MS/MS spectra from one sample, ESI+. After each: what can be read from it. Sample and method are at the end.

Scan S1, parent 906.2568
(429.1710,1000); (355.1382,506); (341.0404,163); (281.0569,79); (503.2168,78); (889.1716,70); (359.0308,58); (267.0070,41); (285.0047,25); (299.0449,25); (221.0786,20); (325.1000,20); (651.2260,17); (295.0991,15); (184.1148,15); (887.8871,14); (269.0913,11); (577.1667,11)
Reads as siloxane background ion. This scan alone may not settle the call. RT = 24.3 min

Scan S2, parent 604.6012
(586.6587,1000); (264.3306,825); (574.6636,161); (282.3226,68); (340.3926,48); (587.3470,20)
Best ion formula, uncertain: C40H78NO2+. This scan alone may not settle the call. Some main peaks are unassigned, so the spectrum may be mixed. RT = 24.5 min

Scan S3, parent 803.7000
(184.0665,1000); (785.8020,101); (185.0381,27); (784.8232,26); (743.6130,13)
Best ion formula, uncertain: C46H96N2O6P+. This scan alone may not settle the call. RT = 24.1 min

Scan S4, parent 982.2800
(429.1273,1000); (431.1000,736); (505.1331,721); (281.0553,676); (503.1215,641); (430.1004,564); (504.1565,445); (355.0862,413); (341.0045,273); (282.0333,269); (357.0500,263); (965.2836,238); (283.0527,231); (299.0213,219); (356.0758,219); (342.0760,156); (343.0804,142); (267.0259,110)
Best ion formula, uncertain: C43H52NO25+. RT = 24.7 min.
Peak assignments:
342.0760: C21H12NO4+
343.0804: C18H15O7+
355.0862: C12H19O12+
356.0758: C18H14NO7+
357.0500: C7H17O16+
429.1273: C33H17O+
431.1000: C24H17NO7+•
503.1215: C27H21NO9+•
504.1565: C17H30NO16+
505.1331: C24H25O12+

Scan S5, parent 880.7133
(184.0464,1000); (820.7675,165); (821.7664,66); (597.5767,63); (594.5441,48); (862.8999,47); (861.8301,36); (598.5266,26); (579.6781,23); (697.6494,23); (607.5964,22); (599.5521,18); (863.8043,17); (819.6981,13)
Best ion formula, uncertain: C52H99NO7P+. This scan alone may not settle the call. RT = 24.9 min

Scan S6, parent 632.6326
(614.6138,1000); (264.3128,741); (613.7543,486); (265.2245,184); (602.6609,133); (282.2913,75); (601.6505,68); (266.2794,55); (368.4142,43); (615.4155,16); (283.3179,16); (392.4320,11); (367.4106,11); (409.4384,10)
The ion is C42H82NO2+. This scan alone may not settle the call. Some main peaks are unassigned, so the spectrum may be mixed. RT = 24.5 min

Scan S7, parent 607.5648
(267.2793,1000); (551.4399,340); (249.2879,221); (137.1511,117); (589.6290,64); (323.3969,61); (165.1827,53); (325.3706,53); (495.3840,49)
The ion is C39H75O4+. This scan alone may not settle the call. RT = 25.1 min

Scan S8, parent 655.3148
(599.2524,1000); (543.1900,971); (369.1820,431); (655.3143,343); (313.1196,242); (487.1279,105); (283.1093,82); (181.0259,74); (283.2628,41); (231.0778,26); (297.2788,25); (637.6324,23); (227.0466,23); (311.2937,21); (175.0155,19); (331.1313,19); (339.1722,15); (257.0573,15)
Losses from the precursor: C4H8 to 599.2524. Formula candidates: C33H53O9P2+ (score 0.25, explains 97%). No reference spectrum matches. RT = 25.0 min

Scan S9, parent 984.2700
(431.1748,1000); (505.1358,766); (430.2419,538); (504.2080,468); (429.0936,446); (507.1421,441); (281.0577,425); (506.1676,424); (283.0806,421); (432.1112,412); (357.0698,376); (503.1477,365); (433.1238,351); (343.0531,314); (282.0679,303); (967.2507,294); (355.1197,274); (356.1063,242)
Reads as siloxane background ion. This scan alone may not settle the call. RT = 24.7 min

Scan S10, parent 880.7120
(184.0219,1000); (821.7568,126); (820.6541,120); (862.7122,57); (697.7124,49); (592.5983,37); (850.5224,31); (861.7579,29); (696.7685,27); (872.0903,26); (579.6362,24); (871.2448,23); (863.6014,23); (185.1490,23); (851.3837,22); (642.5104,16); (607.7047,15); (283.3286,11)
Best ion formula, uncertain: C52H99NO7P+. This scan alone may not settle the call. Some main peaks are unassigned, so the spectrum may be mixed. RT = 24.3 min

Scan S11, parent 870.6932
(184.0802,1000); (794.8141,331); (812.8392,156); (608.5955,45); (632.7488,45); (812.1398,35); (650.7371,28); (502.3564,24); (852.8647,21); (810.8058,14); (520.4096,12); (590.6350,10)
Best ion formula, uncertain: C50H97NO8P+. This scan alone may not settle the call. RT = 24.4 min

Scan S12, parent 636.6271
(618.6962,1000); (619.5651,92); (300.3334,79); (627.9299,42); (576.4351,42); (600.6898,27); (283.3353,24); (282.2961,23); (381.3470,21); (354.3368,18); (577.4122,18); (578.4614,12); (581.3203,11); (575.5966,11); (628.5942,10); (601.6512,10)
Best ion formula, uncertain: C41H82NO3+. This scan alone may not settle the call. Some main peaks are unassigned, so the spectrum may be mixed. RT = 25.0 min

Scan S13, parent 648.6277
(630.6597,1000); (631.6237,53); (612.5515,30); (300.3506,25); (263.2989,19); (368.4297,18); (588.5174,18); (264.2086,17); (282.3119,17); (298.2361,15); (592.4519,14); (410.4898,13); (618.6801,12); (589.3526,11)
The ion is C42H82NO3+. This scan alone may not settle the call. Some main peaks are unassigned, so the spectrum may be mixed. RT = 24.5 min

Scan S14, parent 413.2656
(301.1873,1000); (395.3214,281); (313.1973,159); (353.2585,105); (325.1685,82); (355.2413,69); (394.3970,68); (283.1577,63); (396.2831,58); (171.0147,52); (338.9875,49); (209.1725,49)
Best ion formula, uncertain: C24H38NaO4+. This scan alone may not settle the call. RT = 24.8 min

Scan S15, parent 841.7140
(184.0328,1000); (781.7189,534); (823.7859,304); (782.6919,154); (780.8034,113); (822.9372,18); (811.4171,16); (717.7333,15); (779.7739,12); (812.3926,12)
Best ion formula, uncertain: C49H98N2O6P+. This scan alone may not settle the call. RT = 24.4 min

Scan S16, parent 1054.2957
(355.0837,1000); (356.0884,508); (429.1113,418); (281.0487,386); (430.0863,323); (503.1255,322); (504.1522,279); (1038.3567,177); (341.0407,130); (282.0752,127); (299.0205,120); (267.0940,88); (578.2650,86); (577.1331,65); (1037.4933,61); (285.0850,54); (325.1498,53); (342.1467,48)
Reads as siloxane background ion. This scan alone may not settle the call. RT = 25.1 min

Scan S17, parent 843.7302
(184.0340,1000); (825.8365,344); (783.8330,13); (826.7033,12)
Best ion formula, uncertain: C49H100N2O6P+. This scan alone may not settle the call. Some main peaks are unassigned, so the spectrum may be mixed. RT = 25.1 min

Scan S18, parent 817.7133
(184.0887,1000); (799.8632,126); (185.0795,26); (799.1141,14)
Likely the lipid SM 42:0;O2 (C47H97N2O6P, [M+H]+). This scan alone may not settle the call. RT = 24.6 min

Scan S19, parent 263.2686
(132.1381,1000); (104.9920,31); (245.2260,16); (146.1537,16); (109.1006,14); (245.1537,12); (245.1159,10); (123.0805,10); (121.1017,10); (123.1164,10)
Best ion formula, uncertain: C14H35N2O2+. RT = 24.8 min.
Peak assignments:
132.1381: C7H18NO+ (C7H17NO lost)

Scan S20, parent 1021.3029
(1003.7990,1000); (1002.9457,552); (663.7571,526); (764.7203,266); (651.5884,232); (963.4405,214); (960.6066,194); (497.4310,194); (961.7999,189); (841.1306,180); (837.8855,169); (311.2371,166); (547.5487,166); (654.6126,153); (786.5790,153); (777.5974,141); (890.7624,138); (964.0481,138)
Best ion formula, uncertain: C47H54N2NaO22+. This ion alone may not settle the call. Some main peaks are unassigned, so the spectrum may be mixed. RT = 24.7 min

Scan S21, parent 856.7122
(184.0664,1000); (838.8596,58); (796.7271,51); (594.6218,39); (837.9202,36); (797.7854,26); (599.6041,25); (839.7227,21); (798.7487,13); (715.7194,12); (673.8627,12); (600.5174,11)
Best ion formula, uncertain: C50H99NO7P+. This scan alone may not settle the call. RT = 25.0 min

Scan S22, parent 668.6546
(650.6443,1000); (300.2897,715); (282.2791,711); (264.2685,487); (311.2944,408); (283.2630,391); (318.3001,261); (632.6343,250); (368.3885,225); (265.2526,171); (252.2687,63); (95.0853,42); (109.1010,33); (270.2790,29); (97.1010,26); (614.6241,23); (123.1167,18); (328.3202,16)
Likely the lipid Cer 42:0;O3 (C42H85NO4, [M+H]+). RT = 24.9 min.
Peak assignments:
95.0853: C7H11+
252.2687: C17H34N+
264.2685: C18H34N+
265.2526: C18H33O+
282.2791: C18H36NO+
283.2630: C18H35O2+
300.2897: C18H38NO2+
311.2944: C20H39O2+
318.3001: C18H40NO3+
368.3885: C24H50NO+
632.6343: C42H82NO2+ (2 H2O lost)
650.6443: C42H84NO3+ (H2O lost)

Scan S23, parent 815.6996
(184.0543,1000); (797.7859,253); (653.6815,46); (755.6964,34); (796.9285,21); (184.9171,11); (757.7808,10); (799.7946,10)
Best ion formula, uncertain: C47H96N2O6P+. This scan alone may not settle the call. Some main peaks are unassigned, so the spectrum may be mixed. RT = 24.8 min

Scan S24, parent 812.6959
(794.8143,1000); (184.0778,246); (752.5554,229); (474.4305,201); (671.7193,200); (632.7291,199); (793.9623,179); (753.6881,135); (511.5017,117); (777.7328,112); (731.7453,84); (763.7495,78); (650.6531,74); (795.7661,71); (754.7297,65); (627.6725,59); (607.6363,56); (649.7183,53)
Best ion formula, uncertain: C48H94NO8+. RT = 24.6 min

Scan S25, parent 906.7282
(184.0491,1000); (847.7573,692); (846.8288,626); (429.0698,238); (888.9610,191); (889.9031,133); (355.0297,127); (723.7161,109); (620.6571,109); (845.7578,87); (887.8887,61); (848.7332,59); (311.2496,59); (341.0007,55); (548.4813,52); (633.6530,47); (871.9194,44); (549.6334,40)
Best ion formula, uncertain: C54H101NO7P+. This scan alone may not settle the call. RT = 24.8 min

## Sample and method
Organism or sample type: Homo sapiens
Acquired on: LTQ Velos ETD
Clinical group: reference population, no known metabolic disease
Method: LC-MS/MS lipidomics positive mode
Material: blood plasma
Study: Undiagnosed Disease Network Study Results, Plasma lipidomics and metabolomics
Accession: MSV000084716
